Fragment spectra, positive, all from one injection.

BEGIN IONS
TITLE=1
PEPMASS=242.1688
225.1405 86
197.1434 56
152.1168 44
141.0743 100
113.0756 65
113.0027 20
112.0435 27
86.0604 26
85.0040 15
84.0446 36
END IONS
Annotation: Not annotated. Elutes at 44 s.

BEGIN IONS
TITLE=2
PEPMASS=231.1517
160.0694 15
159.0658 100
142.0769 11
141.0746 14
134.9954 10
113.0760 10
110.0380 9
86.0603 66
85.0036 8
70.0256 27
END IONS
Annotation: Fragments with one fitting formula: 86.0603 C4H8NO+. Elutes at 44 s.

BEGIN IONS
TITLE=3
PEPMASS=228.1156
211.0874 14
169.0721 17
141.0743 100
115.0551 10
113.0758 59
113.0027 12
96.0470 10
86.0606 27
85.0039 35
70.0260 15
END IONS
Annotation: Fragments with one fitting formula: 86.0606 C4H8NO+. Elutes at 47 s.

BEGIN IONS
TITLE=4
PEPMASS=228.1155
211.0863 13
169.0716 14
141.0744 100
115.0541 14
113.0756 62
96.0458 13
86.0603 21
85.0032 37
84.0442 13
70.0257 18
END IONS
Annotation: Fragments with one fitting formula: 86.0603 C4H8NO+, 84.0442 C4H6NO+. Elutes at 49 s.

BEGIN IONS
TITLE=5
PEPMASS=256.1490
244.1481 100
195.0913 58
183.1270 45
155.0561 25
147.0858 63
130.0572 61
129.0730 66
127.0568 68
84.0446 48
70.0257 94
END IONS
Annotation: Fragments with one fitting formula: 84.0446 C4H6NO+. Commonly read as 84.0446 (glutamate or glutamine fragment), though other structures fit. Elutes at 49 s.

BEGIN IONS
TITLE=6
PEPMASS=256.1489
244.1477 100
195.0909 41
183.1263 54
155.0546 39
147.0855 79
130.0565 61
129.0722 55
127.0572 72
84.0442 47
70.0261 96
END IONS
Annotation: Fragments with one fitting formula: 84.0442 C4H6NO+. Commonly read as 84.0442 (glutamate or glutamine fragment), though other structures fit. Elutes at 50 s.

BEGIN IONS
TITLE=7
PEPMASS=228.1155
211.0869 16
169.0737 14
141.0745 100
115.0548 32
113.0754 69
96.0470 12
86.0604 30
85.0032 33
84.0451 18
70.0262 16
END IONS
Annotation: Fragments with one fitting formula: 86.0604 C4H8NO+. Elutes at 51 s.

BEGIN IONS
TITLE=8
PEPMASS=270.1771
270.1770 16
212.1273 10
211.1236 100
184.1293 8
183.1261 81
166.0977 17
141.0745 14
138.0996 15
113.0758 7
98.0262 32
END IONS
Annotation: No confident match or formula. Elutes at 51 s.

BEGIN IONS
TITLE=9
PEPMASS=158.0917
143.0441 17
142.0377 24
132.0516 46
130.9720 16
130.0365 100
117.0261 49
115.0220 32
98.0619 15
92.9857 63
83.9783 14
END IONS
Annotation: Unassigned. Elutes at 52 s.

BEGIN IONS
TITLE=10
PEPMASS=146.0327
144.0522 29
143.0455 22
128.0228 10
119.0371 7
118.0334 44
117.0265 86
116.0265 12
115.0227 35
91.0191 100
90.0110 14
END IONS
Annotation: Losses from the precursor: H2O to 128.0228. Elutes at 54 s.

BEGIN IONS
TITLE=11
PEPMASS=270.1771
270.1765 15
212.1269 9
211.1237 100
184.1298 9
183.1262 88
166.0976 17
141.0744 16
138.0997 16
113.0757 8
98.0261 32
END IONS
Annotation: No confident match or formula. Elutes at 55 s.

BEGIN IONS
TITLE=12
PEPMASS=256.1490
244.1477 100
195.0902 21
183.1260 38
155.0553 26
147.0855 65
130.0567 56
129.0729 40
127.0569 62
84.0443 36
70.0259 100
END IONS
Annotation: Fragments with one fitting formula: 84.0443 C4H6NO+. Commonly read as 84.0443 (glutamate or glutamine fragment), though other structures fit. Elutes at 55 s.

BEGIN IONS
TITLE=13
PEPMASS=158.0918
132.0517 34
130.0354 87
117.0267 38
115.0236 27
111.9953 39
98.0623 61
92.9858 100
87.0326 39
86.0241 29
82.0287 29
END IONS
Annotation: Fragments with one fitting formula: 86.0241 C3H4NO2+, 82.0287 C4H4NO+. Elutes at 57 s.

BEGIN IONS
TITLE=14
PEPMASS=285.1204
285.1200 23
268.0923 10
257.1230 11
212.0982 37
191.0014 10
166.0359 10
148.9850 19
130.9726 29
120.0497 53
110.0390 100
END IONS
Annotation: Losses from the precursor: NH3 to 268.0923. Elutes at 57 s.

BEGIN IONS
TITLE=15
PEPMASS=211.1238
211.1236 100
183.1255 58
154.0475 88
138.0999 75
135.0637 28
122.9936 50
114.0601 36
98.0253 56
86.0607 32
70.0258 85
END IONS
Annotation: No annotation. Elutes at 59 s.

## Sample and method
Organism listed for the study: Skin microbe isolates
MS platform: impact HD
Material: culture extract of skin isolate
Setting: human skin isolate
Medium: TSB
Extract: SPE HLB, 100% MeOH elution
Project: Human Skin Microbiome Isolates
